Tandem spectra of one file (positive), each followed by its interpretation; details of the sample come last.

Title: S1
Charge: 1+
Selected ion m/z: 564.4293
85.102 -- 62 = C6H13+
97.102 -- 46 = C7H13+
102.985 -- 221 = C3H3O2S+
111.117 -- 42 = C8H15+
120.996 -- 1000 = C3H5O3S+
122.991 -- 33
193.017 -- 192 = C6H9O5S+
211.027 -- 98
289.183 -- 56 = C15H29O3S+
Annotation: Likely formula C30H58O6S ([M+NH4]+, ion C30H62NO6S+). RT 6.6 min.
Chance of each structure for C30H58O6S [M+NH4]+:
- Propanoic acid, 3,3'-sulfonylbis-, didodecyl ester, CCCCCCCCCCCCOC(=O)CCS(=O)(=O)CCC(=O)OCCCCCCCCCCCC 0.46
- none of these 0.54

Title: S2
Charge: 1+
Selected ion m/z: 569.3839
95.087 -- 16
109.102 -- 22 = C8H13+
123.118 -- 7 = C9H15+
215.128 -- 43 = C11H19O4+
311.294 -- 63 = C20H39O2+
312.301 -- 10
368.352 -- 22
369.364 -- 15
401.204 -- 18
569.384 -- 1000 = C30H58NaO6S+ (precursor)
Annotation: Likely formula C30H58O6S ([M+Na]+, ion C30H58NaO6S+). Another ion of the same compound would help confirm this. RT 6.6 min.

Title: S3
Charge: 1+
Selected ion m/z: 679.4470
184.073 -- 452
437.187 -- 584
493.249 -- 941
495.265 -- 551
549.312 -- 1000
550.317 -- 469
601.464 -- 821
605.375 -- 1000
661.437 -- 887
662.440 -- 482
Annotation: Precursor loses H2O to 661.437. No formula scored well. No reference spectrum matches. RT 6.6 min.

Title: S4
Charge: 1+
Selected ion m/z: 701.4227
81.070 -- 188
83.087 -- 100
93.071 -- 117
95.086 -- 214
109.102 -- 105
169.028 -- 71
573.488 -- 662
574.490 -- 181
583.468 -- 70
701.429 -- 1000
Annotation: Fragments with one fitting formula: 109.102 C8H13+, 95.086 C7H11+, 81.070 C6H9+. No formula scored well. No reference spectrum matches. RT 6.6 min.

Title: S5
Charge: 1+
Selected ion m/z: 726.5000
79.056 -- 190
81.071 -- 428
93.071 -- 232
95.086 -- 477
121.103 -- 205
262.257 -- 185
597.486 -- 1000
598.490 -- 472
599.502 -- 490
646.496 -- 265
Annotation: Fragments with one fitting formula: 95.086 C7H11+, 81.071 C6H9+. No formula scored well. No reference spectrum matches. RT 6.6 min.

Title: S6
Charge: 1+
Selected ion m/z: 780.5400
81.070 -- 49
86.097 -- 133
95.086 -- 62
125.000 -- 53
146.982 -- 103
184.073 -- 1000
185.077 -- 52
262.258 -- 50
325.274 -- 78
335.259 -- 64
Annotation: Fragments with one fitting formula: 95.086 C7H11+, 86.097 C5H12N+. No formula scored well. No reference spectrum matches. RT 6.6 min.

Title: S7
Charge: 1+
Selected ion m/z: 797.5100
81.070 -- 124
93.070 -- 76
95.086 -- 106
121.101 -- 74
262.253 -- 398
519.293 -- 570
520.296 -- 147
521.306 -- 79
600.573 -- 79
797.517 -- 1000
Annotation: Fragments with one fitting formula: 121.101 C9H13+, 95.086 C7H11+, 93.070 C7H9+, 81.070 C6H9+. No formula scored well. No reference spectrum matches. RT 6.6 min.

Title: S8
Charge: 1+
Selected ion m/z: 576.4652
85.102 -- 136 = C6H13+
97.102 -- 103 = C7H13+
105.001 -- 1000 = C3H5O2S+
111.117 -- 93 = C8H15+
123.011 -- 88 = C3H7O3S+
273.188 -- 63 = C15H29O2S+
291.199 -- 61 = C15H31O3S+
345.209 -- 127
531.407 -- 98 = C30H59O5S+ (loss of C2H7N)
532.412 -- 49
Annotation: Likely formula C32H62O5S ([M+NH4]+, ion C32H66NO5S+). Class: Carboxylic acids and derivatives. RT 6.6 min.
Chance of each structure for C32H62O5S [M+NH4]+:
- CCCCCCCCCCCCCCOC(=O)CCS(=O)CCC(=O)OCCCCCCCCCCCC (in silico) 0.19
- none of these 0.81

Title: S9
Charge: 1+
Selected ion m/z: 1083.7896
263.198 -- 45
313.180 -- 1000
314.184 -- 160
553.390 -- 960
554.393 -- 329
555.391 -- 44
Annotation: Ion formula probably C60H116NaO10S2+. Another ion of the same compound would help confirm this. Much of the strong signal is not assigned to this ion. RT 6.6 min.

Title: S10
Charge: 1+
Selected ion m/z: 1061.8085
77.006 -- 50 = C2H5OS+
85.102 -- 120 = C6H13+
97.102 -- 103 = C7H13+
105.001 -- 1000 = C3H5O2S+
111.117 -- 86 = C8H15+
123.011 -- 85 = C3H7O3S+
273.188 -- 60 = C15H29O2S+
291.198 -- 60 = C15H31O3S+
345.209 -- 125 = C18H33O4S+
531.407 -- 115
Annotation: Ion formula probably C60H117O10S2+. RT 6.6 min.
Chance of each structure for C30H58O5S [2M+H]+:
- Didodecyl 3,3'-sulphinylbispropionate, CCCCCCCCCCCCOC(=O)CC[S+]([O-])CCC(=O)OCCCCCCCCCCCC 0.30
- none of these 0.70

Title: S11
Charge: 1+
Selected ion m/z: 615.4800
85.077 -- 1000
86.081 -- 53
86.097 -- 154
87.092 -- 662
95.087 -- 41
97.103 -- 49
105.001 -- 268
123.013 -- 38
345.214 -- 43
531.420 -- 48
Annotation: Fragments with one fitting formula: 87.092 C4H11N2+, 86.097 C5H12N+, 85.077 C4H9N2+. Possible markers: 86.097 (leucine or isoleucine immonium). No formula scored well. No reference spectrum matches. RT 6.6 min.

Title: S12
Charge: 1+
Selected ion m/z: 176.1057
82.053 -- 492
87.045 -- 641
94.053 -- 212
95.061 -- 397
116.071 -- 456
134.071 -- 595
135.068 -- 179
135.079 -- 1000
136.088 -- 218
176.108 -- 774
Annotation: Ion formula probably C11H14NO+. RT 6.7 min.

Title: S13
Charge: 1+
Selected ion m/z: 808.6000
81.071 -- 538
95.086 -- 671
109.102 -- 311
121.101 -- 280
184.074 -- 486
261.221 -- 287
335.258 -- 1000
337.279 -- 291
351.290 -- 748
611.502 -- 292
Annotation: Fragments with one fitting formula: 121.101 C9H13+, 109.102 C8H13+, 95.086 C7H11+. No formula scored well. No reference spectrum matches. RT 6.7 min.

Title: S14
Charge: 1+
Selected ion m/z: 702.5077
81.070 -- 177 = C6H9+
83.087 -- 93
93.071 -- 184 = C7H9+
95.086 -- 262 = C7H11+
109.102 -- 142 = C8H13+
121.102 -- 118 = C9H13+
283.262 -- 150
573.487 -- 1000 = C37H65O4+
574.491 -- 519
575.499 -- 213
Annotation: Ion formula probably C38H73NO8P+. RT 6.7 min.
Chance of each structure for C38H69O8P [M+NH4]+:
- CCC=CCC=CCC=CCCCCCCCC(=O)OC(COC(=O)CCCCCCCCCCCCCCC)COP(=O)(O)OC 0.13
- none of these 0.87

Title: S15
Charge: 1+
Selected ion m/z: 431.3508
85.102 -- 91 = C6H13+
95.087 -- 88
151.075 -- 231 = C9H11O2+
155.070 -- 241 = C8H11O3+
165.057 -- 75
165.091 -- 143 = C10H13O2+
167.070 -- 1000 = C9H11O3+
168.074 -- 104
193.089 -- 102
207.102 -- 148 = C12H15O3+
Annotation: Ion formula probably C28H47O3+. A better scan would help confirm this. RT 6.7 min.
Chance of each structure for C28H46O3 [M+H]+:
- CC(=CCC1=C(O)C(C)=C(C)C(=O)C1=O)CCCC(C)CCCC(C)CCCC(C)C 0.09
- CC1=C(C)C2=C(CCC(C)(CCCC(C)CCCC(C)CCCC(C)C)O2)C(=O)C1=O 0.08
- none of these 0.83

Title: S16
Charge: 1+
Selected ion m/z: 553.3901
263.198 -- 49 = C15H28NaO2+
313.180 -- 1000 = C15H30NaO3S+
314.184 -- 204
315.179 -- 34
553.390 -- 487 = C30H58NaO5S+ (precursor)
Annotation: Likely formula C30H58O5S ([M+Na]+, ion C30H58NaO5S+). RT 6.7 min.
Chance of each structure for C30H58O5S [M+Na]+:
- Didodecyl 3,3'-sulphinylbispropionate, CCCCCCCCCCCCOC(=O)CC[S+]([O-])CCC(=O)OCCCCCCCCCCCC 0.37
- none of these 0.63

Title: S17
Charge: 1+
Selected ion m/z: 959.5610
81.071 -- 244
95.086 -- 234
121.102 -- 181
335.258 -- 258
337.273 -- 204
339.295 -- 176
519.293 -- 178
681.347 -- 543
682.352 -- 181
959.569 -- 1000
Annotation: Fragments with one fitting formula: 121.102 C9H13+, 95.086 C7H11+, 81.071 C6H9+. No formula scored well. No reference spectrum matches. RT 6.7 min.

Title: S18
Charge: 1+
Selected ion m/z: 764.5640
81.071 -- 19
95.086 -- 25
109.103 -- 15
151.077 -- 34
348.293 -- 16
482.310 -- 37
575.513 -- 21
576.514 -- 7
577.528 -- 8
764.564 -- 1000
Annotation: Ion formula probably C42H79NNaO9+. A better scan would help confirm this. RT 6.8 min.

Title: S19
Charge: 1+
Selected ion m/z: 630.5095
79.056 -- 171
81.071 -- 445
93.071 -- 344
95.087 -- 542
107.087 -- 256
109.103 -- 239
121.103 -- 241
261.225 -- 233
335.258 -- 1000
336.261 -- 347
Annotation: The ion is C39H68NO5+. Another ion of the same compound would help confirm this. RT 6.8 min.

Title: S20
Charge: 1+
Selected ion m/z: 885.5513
474.202 -- 56 = C27H28N3O5+
475.210 -- 68
519.240 -- 109 = C32H31N4O3+
547.234 -- 1000 = C33H31N4O4+
548.237 -- 404
579.259 -- 123 = C34H35N4O5+
606.246 -- 130 = C35H34N4O6+•
607.254 -- 635 = C35H35N4O6+
608.258 -- 265
885.551 -- 88 = C55H73N4O6+ (precursor)
Annotation: Likely formula C55H72N4O6 ([M+H]+, ion C55H73N4O6+). Class: Tetrapyrroles and derivatives. RT 6.8 min.
Chance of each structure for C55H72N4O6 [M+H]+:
- C=CC1=C(C)C2=NC1=CC1=NC(=C(CC)C1=CO)C=c1[nH]c3c(c1C)C(=O)C(C(=O)OC)C=3C1=NC(=C2)C(C)C1CCC(=O)OCC=C(C)CCCC(C)CCCC(C)CCCC(C)C 0.30
- C=CC1=C(C)C2=NC1=CC1=NC(=CC3=NC4=C(C5=NC(=C2)C(C)C5CCC(=O)OCC=C(C)CCCC(C)CCCC(C)CCCC(C)C)C(O)(C(=O)OC)C(=O)C4=C3C)C(CC)=C1C 0.07
- C=CC1=C2C=C3N=C(C=c4[nH]c5c(c4C)C(=O)C(C(=O)OC)C=5C4=NC(=CC(=N2)C1=CO)C(C)C4CCC(=O)OCC=C(C)CCCC(C)CCCC(C)CCCC(C)C)C(CC)=C3C 0.04
- none of these 0.59

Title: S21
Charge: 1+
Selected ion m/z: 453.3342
95.087 -- 36
109.103 -- 46
187.037 -- 1000 = C9H8NaO3+
188.043 -- 112
413.273 -- 38
437.436 -- 100
453.334 -- 253 = C28H46NaO3+ (precursor)
Annotation: Ion formula probably C28H46NaO3+. Another ion of the same compound would help confirm this. RT 6.9 min.

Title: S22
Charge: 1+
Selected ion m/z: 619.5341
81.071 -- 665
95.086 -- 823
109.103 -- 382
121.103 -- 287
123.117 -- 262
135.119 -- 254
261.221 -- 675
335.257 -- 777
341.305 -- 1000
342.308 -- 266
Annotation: Fragments with one fitting formula: 123.117 C9H15+, 95.086 C7H11+, 81.071 C6H9+. No formula scored well. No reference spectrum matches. RT 6.9 min.

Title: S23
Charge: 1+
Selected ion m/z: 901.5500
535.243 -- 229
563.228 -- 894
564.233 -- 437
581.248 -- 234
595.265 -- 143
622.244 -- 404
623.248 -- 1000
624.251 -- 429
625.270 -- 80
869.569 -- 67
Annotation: Ion formula probably C55H73N4O7+. RT 6.9 min.

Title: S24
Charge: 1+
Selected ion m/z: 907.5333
525.226 -- 117
526.229 -- 45
553.221 -- 1000 = C33H30N4NaO3+
554.224 -- 397
555.227 -- 45
629.236 -- 133 = C35H34N4NaO6+
630.241 -- 60
907.528 -- 58 = C55H72N4NaO6+ (precursor)
Annotation: Ion formula probably C55H72N4NaO6+. RT 6.9 min.
Chance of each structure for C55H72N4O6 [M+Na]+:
- Pheophytin-b, C=Cc1c(C)c2cc3nc(c4c5[nH]c(cc6nc(cc1[nH]2)C(C=O)=C6CC)c(C)c5C(=O)C4C(=O)OC)C(CCC(=O)OCC=C(C)CCCC(C)CCCC(C)CCCC(C)C)C3C 0.13
- none of these 0.87

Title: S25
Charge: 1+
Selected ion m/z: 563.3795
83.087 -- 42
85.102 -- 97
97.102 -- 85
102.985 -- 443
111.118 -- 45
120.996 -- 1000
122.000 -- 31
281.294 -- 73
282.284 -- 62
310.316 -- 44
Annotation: Fragments with one fitting formula: 97.102 C7H13+, 85.102 C6H13+. No formula scored well. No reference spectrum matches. RT 7.0 min.

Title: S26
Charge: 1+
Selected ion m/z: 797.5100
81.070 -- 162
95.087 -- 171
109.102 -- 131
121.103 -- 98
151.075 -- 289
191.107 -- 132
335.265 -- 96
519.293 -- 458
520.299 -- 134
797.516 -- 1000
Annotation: Fragments with one fitting formula: 109.102 C8H13+, 81.070 C6H9+. No formula scored well. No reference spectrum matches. RT 7.0 min.

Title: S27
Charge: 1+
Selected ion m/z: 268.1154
87.045 -- 456 = C4H7O2+
98.985 -- 97
101.060 -- 603 = C5H9O2+
172.097 -- 708 = C8H14NO3+ (loss of C3H5NaO2)
173.103 -- 76
186.113 -- 1000 = C9H16NO3+ (loss of C2H3NaO2)
187.116 -- 116
194.082 -- 53 = C10H12NO3+ (loss of CH7NaO2)
268.115 -- 237 = C11H19NNaO5+ (precursor)
Annotation: Likely formula C11H19NO5 ([M+Na]+, ion C11H19NNaO5+). Class: Carboxylic acids and derivatives. Another ion of the same compound would help confirm this. RT 7.0 min.

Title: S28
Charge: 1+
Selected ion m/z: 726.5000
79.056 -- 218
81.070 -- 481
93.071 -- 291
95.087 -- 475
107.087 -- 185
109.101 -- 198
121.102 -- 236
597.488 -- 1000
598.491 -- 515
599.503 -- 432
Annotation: Fragments with one fitting formula: 121.102 C9H13+, 109.101 C8H13+, 93.071 C7H9+, 81.070 C6H9+. No formula scored well. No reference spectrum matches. RT 7.0 min.

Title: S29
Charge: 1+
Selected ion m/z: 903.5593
460.225 -- 1000 = C27H30N3O4+
461.229 -- 453
492.252 -- 759
505.221 -- 309
519.239 -- 502
520.246 -- 628 = C29H34N3O6+
581.240 -- 454 = C33H33N4O6+
582.247 -- 399 = C33H34N4O6+•
606.284 -- 528 = C36H38N4O5+•
903.561 -- 637 = C55H75N4O7+ (precursor)
Annotation: Likely formula C55H74N4O7 ([M+H]+, ion C55H75N4O7+). Class: Tetrapyrroles and derivatives. A better scan would help confirm this. RT 7.1 min.
Chance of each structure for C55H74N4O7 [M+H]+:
- C=Cc1c(C)c2cc3nc(c4c5nc(cc6[nH]c(cc1[nH]2)c(C)c6CC)C(C)=C5C(=O)OC4(O)C(=O)OC)C(CCC(=O)OCC=C(C)CCCC(C)CCCC(C)CCCC(C)C)C3C 0.13
- none of these 0.87

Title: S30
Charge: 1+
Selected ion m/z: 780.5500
81.071 -- 45
86.097 -- 204 = C5H12N+
125.000 -- 58 = C2H6O4P+
146.982 -- 245
184.073 -- 1000 = C5H15NO4P+
185.080 -- 41
597.486 -- 91 = C32H70O7P+
598.501 -- 38
721.484 -- 57 = C41H70O8P+ (loss of C3H9N)
780.555 -- 94 = C44H79NO8P+ (precursor)
Annotation: Probably PC 36:5, C44H78NO8P, as [M+H]+. RT 7.1 min.

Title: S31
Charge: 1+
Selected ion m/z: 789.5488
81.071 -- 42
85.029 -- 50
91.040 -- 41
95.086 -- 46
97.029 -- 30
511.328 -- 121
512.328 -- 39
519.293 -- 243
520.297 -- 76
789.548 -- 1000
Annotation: Fragments with one fitting formula: 97.029 C5H5O2+, 95.086 C7H11+, 91.040 C3H7O3+, 85.029 C4H5O2+, 81.071 C6H9+. No formula scored well. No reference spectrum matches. RT 7.1 min.

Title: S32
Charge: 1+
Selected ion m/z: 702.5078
79.055 -- 124 = C6H7+
81.071 -- 247
93.071 -- 178
95.087 -- 307
109.103 -- 152
121.103 -- 147
169.026 -- 134 = C4H10O5P+
573.487 -- 1000 = C37H65O4+
574.490 -- 548
575.498 -- 244
Annotation: Tentatively CCC=CCC=CCC=CCCCCCCCC(=O)OC(COC(=O)CCCCCCCCCCCCCCC)COP(=O)(O)OC or a related isomer (C38H69O8P, [M+NH4]+). Class: Glycerophospholipids. A better scan would help confirm this. RT 7.1 min.
Chance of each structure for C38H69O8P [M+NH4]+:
- CCC=CCC=CCC=CCCCCCCCC(=O)OC(COC(=O)CCCCCCCCCCCCCCC)COP(=O)(O)OC 0.57
- CCC=CCC=CCC=CCCCCCCCC(=O)OCC(COP(=O)(O)OC)OC(=O)CCCCCCCCCCCCCCC (in silico) 0.04
- none of these 0.39

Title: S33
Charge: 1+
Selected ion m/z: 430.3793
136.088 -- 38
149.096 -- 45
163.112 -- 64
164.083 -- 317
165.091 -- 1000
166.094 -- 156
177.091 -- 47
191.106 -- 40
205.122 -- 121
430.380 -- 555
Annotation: No formula scored well. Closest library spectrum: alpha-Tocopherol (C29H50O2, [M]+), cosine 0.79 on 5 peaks; too weak to name it. RT 7.1 min.

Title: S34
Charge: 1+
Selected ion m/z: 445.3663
83.086 -- 596 = C6H11+
85.102 -- 423 = C6H13+
97.102 -- 545 = C7H13+
111.117 -- 398 = C8H15+
137.060 -- 552 = C8H9O2+
138.068 -- 467 = C8H10O2+•
139.075 -- 671 = C8H11O2+
165.091 -- 1000 = C10H13O2+
167.070 -- 581 = C9H11O3+
417.373 -- 436 = C28H49O2+ (loss of CO)
Annotation: Ion formula probably C29H49O3+. A better scan would help confirm this. RT 7.1 min.

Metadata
Species: Zea mays
MS platform: Q-Exactive
Sample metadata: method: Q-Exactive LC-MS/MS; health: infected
Dataset: 3D-Maize I
Accession: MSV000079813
